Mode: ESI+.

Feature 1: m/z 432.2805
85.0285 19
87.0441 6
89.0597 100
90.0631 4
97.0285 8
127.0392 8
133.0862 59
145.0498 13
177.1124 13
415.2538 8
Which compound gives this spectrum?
Likely Nonaethylene glycol, OCCOCCOCCOCCOCCOCCOCCOCCOCCO (C18H38O10, [M+NH4]+). Confidence 0.85. Retention 150 s.
Structure candidates for C18H38O10 [M+NH4]+, most likely first: Nonaethylene glycol, OCCOCCOCCOCCOCCOCCOCCOCCOCCO, p=0.85; something else, p=0.15
Fragment ions: m/z 85.0285 C4H5O2+; m/z 87.0441 C4H7O2+; m/z 89.0597 C4H9O2+ (piece *CCOCCO); m/z 97.0285 C5H5O2+; m/z 127.0392 C6H7O3+; m/z 133.0862 C6H13O3+ (piece *CCOCCOCCO); m/z 145.0498 C6H9O4+; m/z 177.1124 C8H17O4+ (piece *CCOCCOCCOCCO); m/z 415.2538 C18H39O10+

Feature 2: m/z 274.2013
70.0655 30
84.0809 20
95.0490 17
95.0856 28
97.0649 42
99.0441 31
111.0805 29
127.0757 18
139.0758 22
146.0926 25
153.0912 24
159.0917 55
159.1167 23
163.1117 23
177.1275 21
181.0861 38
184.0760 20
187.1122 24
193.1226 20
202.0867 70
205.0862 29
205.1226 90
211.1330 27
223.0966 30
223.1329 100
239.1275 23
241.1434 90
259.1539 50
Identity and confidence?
Best ion formula, uncertain: C14H28NO4+. A better scan would help confirm this. Some main peaks are unassigned, so the spectrum may be mixed. Retention 150 s.

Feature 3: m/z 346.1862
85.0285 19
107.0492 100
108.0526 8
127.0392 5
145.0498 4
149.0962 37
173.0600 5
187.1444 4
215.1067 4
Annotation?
Tentatively Rhododendrin, CC(CCc1ccc(O)cc1)OC1OC(CO)C(O)C(O)C1O or a related isomer (C16H24O7, [M+NH4]+). Confidence 0.70. Retention 151 s.
Structure candidates for C16H24O7 [M+NH4]+, most likely first: Rhododendrin, CC(CCc1ccc(O)cc1)OC1OC(CO)C(O)C(O)C1O, p=0.70; CC(O)CCc1ccc(OC2OC(CO)C(O)C(O)C2O)cc1, p=0.06; something else, p=0.24
Fragment ions: m/z 85.0285 C4H5O2+; m/z 107.0492 C7H7O+; m/z 127.0392 C6H7O3+; m/z 145.0498 C6H9O4+; m/z 149.0962 C10H13O+; m/z 173.0600 C11H9O2+; m/z 215.1067 C14H15O2+

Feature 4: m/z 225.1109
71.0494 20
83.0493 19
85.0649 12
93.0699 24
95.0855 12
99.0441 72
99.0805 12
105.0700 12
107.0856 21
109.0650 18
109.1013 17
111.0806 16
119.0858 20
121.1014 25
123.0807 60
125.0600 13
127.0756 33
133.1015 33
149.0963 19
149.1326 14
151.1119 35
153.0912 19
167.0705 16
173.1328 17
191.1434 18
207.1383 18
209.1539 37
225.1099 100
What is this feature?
Neutral losses: C5H8O4 to 93.0699. By mass alone: 167.0705 C9H11O3+, 153.0912 C9H13O2+, 151.1119 C10H15O+, 149.1326 C11H17+, 149.0963 C10H13O+, 133.1015 C10H13+, 127.0756 C7H11O2+, 125.0600 C7H9O2+, 123.0807 C8H11O+, 121.1014 C9H13+, 119.0858 C9H11+, 111.0806 C7H11O+, 109.1013 C8H13+, 109.0650 C7H9O+, 107.0856 C8H11+, 105.0700 C8H9+, 99.0805 C6H11O+, 99.0441 C5H7O2+, 95.0855 C7H11+, 93.0699 C7H9+, 85.0649 C5H9O+, 83.0493 C5H7O+, 71.0494 C4H7O+. Retention 151 s.

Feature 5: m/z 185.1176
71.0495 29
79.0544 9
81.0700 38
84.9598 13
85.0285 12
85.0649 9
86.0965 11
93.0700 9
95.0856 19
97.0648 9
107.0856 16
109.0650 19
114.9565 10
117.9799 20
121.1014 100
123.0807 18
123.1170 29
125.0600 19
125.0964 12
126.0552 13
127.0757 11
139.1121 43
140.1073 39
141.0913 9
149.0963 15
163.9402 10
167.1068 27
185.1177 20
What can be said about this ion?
Neutral losses: H2O to 167.1068, 2 H2O to 149.0963, CH2O2 to 139.1121, CH2O2 + H2O to 121.1014. By mass alone: 141.0913 C8H13O2+, 140.1073 C8H14NO+, 139.1121 C9H15O+, 127.0757 C7H11O2+, 126.0552 C6H8NO2+, 125.0964 C8H13O+, 125.0600 C7H9O2+, 123.1170 C9H15+, 123.0807 C8H11O+, 121.1014 C9H13+, 109.0650 C7H9O+, 107.0856 C8H11+, 97.0648 C6H9O+, 95.0856 C7H11+, 93.0700 C7H9+, 85.0649 C5H9O+, 85.0285 C4H5O2+, 81.0700 C6H9+, 79.0544 C6H7+, 71.0495 C4H7O+. Retention 152 s.

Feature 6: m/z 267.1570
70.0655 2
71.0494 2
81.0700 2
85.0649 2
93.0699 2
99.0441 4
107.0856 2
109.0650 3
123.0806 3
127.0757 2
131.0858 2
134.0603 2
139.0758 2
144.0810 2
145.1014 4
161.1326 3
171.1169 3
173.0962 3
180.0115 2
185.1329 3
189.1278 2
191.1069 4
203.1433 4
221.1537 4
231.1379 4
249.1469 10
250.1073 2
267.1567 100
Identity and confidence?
Neutral losses: H2O to 249.1469. By mass alone: 144.0810 C10H10N+, 127.0757 C7H11O2+, 99.0441 C5H7O2+, 85.0649 C5H9O+, 81.0700 C6H9+, 71.0494 C4H7O+, 70.0655 C4H8N+. Commonly read as 70.0655 (proline immonium), though other structures fit. Retention 152 s.

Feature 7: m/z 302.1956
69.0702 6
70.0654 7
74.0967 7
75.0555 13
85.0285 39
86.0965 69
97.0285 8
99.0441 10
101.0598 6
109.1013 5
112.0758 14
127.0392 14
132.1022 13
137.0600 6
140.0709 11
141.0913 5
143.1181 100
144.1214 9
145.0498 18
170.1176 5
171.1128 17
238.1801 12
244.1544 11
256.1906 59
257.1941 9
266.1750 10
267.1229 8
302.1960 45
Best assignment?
Best ion formula, uncertain: C15H28NO5+. A better scan would help confirm this. Confidence 0.74. Retention 153 s.
Fragment ions: m/z 69.0702 C5H9+; m/z 70.0654 C4H8N+; m/z 74.0967 C4H12N+; m/z 85.0285 C4H5O2+; m/z 86.0965 C5H12N+; m/z 97.0285 C5H5O2+; m/z 99.0441 C5H7O2+; m/z 101.0598 C5H9O2+; m/z 109.1013 C8H13+; m/z 112.0758 C6H10NO+; m/z 127.0392 C6H7O3+; m/z 132.1022 C6H14NO2+; m/z 137.0600 C8H9O2+; m/z 140.0709 C7H10NO2+; m/z 141.0913 C8H13O2+; m/z 145.0498 C6H9O4+; m/z 170.1176 C9H16NO2+; m/z 238.1801 C14H24NO2+; m/z 244.1544 C12H22NO4+; m/z 256.1906 C14H26NO3+; m/z 266.1750 C15H24NO3+; m/z 302.1960 C15H28NO5+ (precursor)

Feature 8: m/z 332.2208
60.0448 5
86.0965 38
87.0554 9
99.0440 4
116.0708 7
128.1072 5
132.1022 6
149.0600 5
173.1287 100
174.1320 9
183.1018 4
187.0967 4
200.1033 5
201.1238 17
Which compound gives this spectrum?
Best ion formula, uncertain: C20H30NO3+. The call may need more than this one scan. Some main peaks are unassigned, so the spectrum may be mixed. Retention 153 s.

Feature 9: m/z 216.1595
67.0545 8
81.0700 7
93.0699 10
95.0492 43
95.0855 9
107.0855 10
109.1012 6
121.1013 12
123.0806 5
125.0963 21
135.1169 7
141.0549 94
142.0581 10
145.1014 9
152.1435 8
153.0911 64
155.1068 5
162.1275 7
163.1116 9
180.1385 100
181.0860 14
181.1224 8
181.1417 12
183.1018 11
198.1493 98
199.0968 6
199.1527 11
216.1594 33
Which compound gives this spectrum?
Likely formula C11H21NO3 ([M+H]+, ion C11H22NO3+). Confidence 0.81. Retention 154 s.
Fragment ions: m/z 67.0545 C5H7+; m/z 81.0700 C6H9+; m/z 93.0699 C7H9+; m/z 95.0492 C6H7O+; m/z 95.0855 C7H11+; m/z 107.0855 C8H11+; m/z 109.1012 C8H13+; m/z 121.1013 C9H13+; m/z 123.0806 C8H11O+; m/z 125.0963 C8H13O+; m/z 135.1169 C10H15+; m/z 145.1014 C11H13+; m/z 152.1435 C10H18N+; m/z 153.0911 C9H13O2+; m/z 155.1068 C9H15O2+; m/z 162.1275 C11H16N+; m/z 163.1116 C11H15O+; m/z 180.1385 C11H18NO+; m/z 181.1224 C11H17O2+; m/z 198.1493 C11H20NO2+; m/z 216.1594 C11H22NO3+ (precursor)

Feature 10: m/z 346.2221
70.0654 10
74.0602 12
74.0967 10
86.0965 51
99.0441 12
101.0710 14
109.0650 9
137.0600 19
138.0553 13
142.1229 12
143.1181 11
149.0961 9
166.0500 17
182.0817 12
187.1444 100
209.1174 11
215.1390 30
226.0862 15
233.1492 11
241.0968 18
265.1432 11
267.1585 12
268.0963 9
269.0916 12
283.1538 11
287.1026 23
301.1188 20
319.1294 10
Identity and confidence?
Best ion formula, uncertain: C17H32NO6+. A better scan would help confirm this. Some main peaks are unassigned, so the spectrum may be mixed. Retention 155 s.

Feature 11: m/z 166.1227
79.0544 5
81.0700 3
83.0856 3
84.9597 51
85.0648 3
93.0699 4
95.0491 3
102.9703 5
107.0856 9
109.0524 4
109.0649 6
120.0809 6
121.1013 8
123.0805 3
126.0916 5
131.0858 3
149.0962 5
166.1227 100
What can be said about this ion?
Composition C10H16NO+; not identified further. Retention 155 s.

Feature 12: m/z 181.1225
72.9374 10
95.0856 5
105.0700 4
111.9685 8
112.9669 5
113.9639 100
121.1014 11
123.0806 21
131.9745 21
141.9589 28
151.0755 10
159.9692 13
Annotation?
Likely formula C11H16O2 ([M+H]+, ion C11H17O2+). Some main peaks are unassigned, so the spectrum may be mixed. Retention 157 s.

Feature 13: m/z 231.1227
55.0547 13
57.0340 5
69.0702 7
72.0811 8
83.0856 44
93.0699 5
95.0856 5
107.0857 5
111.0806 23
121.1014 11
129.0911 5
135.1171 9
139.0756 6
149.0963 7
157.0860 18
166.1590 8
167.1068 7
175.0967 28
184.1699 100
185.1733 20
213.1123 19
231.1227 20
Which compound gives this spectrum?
Likely formula C11H18O5 ([M+H]+, ion C11H19O5+). Confidence 0.80. Retention 157 s.
Structure candidates for C11H18O5 [M+H]+, most likely first: 8-(oxiran-2-ylmethoxy)-8-oxooctanoic acid, O=C(O)CCCCCCC(=O)OCC1CO1, p=0.23; something else, p=0.77
Fragment ions: m/z 55.0547 C4H7+; m/z 57.0340 C3H5O+; m/z 69.0702 C5H9+; m/z 83.0856 C6H11+; m/z 93.0699 C7H9+; m/z 95.0856 C7H11+; m/z 107.0857 C8H11+; m/z 111.0806 C7H11O+; m/z 121.1014 C9H13+; m/z 129.0911 C7H13O2+; m/z 135.1171 C10H15+; m/z 139.0756 C8H11O2+; m/z 149.0963 C10H13O+; m/z 157.0860 C8H13O3+; m/z 167.1068 C10H15O2+; m/z 175.0967 C8H15O4+; m/z 213.1123 C11H17O4+; m/z 231.1227 C11H19O5+ (precursor)

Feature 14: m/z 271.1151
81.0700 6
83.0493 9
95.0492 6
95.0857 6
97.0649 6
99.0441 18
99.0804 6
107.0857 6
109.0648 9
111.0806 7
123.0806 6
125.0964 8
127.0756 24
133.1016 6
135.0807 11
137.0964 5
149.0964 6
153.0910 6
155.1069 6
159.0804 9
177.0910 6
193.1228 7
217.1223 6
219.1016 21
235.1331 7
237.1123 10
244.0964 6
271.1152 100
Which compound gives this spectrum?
Best ion formula, uncertain: C11H20NaO6+. A better scan would help confirm this. Confidence 0.85. Retention 157 s.
Fragment ions: m/z 81.0700 C6H9+; m/z 83.0493 C5H7O+; m/z 95.0492 C6H7O+; m/z 95.0857 C7H11+; m/z 97.0649 C6H9O+; m/z 99.0441 C5H7O2+; m/z 99.0804 C6H11O+; m/z 107.0857 C8H11+; m/z 109.0648 C7H9O+; m/z 111.0806 C7H11O+; m/z 123.0806 C8H11O+; m/z 125.0964 C8H13O+; m/z 127.0756 C7H11O2+; m/z 133.1016 C10H13+; m/z 135.0807 C9H11O+; m/z 137.0964 C9H13O+; m/z 149.0964 C10H13O+; m/z 153.0910 C9H13O2+; m/z 155.1069 C9H15O2+; m/z 177.0910 C11H13O2+; m/z 271.1152 C11H20NaO6+ (precursor)

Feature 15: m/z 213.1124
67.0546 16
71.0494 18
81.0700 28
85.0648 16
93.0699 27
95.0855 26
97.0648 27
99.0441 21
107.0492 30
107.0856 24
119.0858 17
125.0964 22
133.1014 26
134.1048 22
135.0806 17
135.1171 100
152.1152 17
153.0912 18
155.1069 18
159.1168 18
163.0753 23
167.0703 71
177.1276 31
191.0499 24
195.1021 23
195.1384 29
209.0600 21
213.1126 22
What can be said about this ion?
Likely formula C11H16O4 ([M+H]+, ion C11H17O4+). Confidence 0.86. Retention 158 s.
Structure candidates for C11H16O4 [M+H]+, most likely first: 4-(3-hydroxypropyl)-2,6-dimethoxyphenol, COc1cc(CCCO)cc(OC)c1O, p=0.14; something else, p=0.86
Fragment ions: m/z 67.0546 C5H7+; m/z 71.0494 C4H7O+; m/z 81.0700 C6H9+; m/z 85.0648 C5H9O+; m/z 93.0699 C7H9+; m/z 95.0855 C7H11+; m/z 97.0648 C6H9O+; m/z 99.0441 C5H7O2+; m/z 107.0492 C7H7O+; m/z 107.0856 C8H11+; m/z 119.0858 C9H11+; m/z 125.0964 C8H13O+; m/z 133.1014 C10H13+; m/z 135.0806 C9H11O+; m/z 135.1171 C10H15+; m/z 153.0912 C9H13O2+; m/z 155.1069 C9H15O2+; m/z 163.0753 C10H11O2+; m/z 167.0703 C9H11O3+; m/z 195.1021 C11H15O3+; m/z 213.1126 C11H17O4+ (precursor)

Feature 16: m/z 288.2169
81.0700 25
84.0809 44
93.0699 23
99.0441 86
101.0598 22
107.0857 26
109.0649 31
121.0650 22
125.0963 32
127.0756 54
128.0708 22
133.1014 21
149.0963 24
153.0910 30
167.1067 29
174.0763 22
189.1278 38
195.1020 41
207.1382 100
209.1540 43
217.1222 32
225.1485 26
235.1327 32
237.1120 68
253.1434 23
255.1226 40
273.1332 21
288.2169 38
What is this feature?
Best ion formula, uncertain: C15H30NO4+. A better scan would help confirm this. Confidence 0.77. Retention 158 s.
Fragment ions: m/z 81.0700 C6H9+; m/z 93.0699 C7H9+; m/z 99.0441 C5H7O2+; m/z 101.0598 C5H9O2+; m/z 107.0857 C8H11+; m/z 109.0649 C7H9O+; m/z 121.0650 C8H9O+; m/z 125.0963 C8H13O+; m/z 127.0756 C7H11O2+; m/z 133.1014 C10H13+; m/z 149.0963 C10H13O+; m/z 153.0910 C9H13O2+; m/z 174.0763 C7H12NO4+; m/z 189.1278 C13H17O+; m/z 207.1382 C13H19O2+; m/z 209.1540 C13H21O2+; m/z 225.1485 C13H21O3+; m/z 288.2169 C15H30NO4+ (precursor)

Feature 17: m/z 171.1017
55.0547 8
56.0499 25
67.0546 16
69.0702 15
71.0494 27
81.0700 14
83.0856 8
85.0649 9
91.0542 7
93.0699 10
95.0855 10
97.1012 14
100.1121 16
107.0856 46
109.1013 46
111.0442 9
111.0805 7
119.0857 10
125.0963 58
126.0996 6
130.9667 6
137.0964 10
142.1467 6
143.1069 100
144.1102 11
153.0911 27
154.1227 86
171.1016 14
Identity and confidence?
Likely formula C9H14O3 ([M+H]+, ion C9H15O3+). Confidence 0.82. Retention 158 s.
Fragment ions: m/z 55.0547 C4H7+; m/z 67.0546 C5H7+; m/z 69.0702 C5H9+; m/z 71.0494 C4H7O+; m/z 81.0700 C6H9+; m/z 83.0856 C6H11+; m/z 85.0649 C5H9O+; m/z 91.0542 C7H7+; m/z 93.0699 C7H9+; m/z 95.0855 C7H11+; m/z 97.1012 C7H13+; m/z 107.0856 C8H11+; m/z 109.1013 C8H13+; m/z 111.0442 C6H7O2+; m/z 111.0805 C7H11O+; m/z 125.0963 C8H13O+; m/z 143.1069 C8H15O2+; m/z 153.0911 C9H13O2+; m/z 171.1016 C9H15O3+ (precursor)

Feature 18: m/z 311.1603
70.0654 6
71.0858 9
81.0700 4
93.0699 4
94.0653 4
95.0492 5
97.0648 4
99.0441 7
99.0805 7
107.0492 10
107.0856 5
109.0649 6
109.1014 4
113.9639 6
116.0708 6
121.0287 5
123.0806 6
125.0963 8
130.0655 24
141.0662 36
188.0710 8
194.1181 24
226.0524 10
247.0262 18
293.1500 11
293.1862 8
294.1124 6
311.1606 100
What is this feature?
Best ion formula, uncertain: C15H23N2O5+. The call may need more than this one scan. Confidence 0.67. Retention 159 s.
Fragment ions: m/z 70.0654 C4H8N+; m/z 71.0858 C5H11+; m/z 81.0700 C6H9+; m/z 93.0699 C7H9+; m/z 94.0653 C6H8N+; m/z 95.0492 C6H7O+; m/z 97.0648 C6H9O+; m/z 99.0441 C5H7O2+; m/z 99.0805 C6H11O+; m/z 107.0492 C7H7O+; m/z 107.0856 C8H11+; m/z 109.0649 C7H9O+; m/z 109.1014 C8H13+; m/z 116.0708 C5H10NO2+; m/z 121.0287 C7H5O2+; m/z 123.0806 C8H11O+; m/z 125.0963 C8H13O+; m/z 130.0655 C9H8N+; m/z 141.0662 C6H9N2O2+; m/z 194.1181 C11H16NO2+; m/z 293.1500 C15H21N2O4+; m/z 311.1606 C15H23N2O5+ (precursor)

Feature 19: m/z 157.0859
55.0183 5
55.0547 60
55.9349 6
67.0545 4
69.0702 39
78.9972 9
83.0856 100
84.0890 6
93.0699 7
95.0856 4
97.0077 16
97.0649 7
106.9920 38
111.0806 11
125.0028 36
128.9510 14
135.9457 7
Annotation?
Likely formula C8H12O3 ([M+H]+, ion C8H13O3+). Confidence 0.76. Retention 161 s.
Structure candidates, most likely first: Suberic acid, O=C(O)CCCCCCC(=O)O as [M+H-H2O]+, p=0.19; 4,4-dimethyloxepane-2,7-dione, CC1(C)CCC(=O)OC(=O)C1 as [M+H]+, p=0.06; 3-ethyl-3-methyloxane-2,6-dione, CCC1(C)CCC(=O)OC1=O as [M+H]+, p=0.05; 3,3-dimethyloxepane-2,7-dione, CC1(C)CCCC(=O)OC1=O as [M+H]+, p=0.04; oxonane-2,9-dione, O=C1CCCCCCC(=O)O1 as [M+H]+, p=0.04; something else, p=0.62
Fragment ions: m/z 55.0183 C3H3O+; m/z 55.0547 C4H7+; m/z 67.0545 C5H7+; m/z 69.0702 C5H9+; m/z 83.0856 C6H11+; m/z 93.0699 C7H9+; m/z 95.0856 C7H11+; m/z 97.0649 C6H9O+; m/z 111.0806 C7H11O+

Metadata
Species: Homo sapiens
Mass spectrometer: Q Exactive
Study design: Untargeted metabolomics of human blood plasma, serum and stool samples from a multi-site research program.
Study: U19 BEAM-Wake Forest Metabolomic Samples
Tags: Serum, Plasma, Fecal
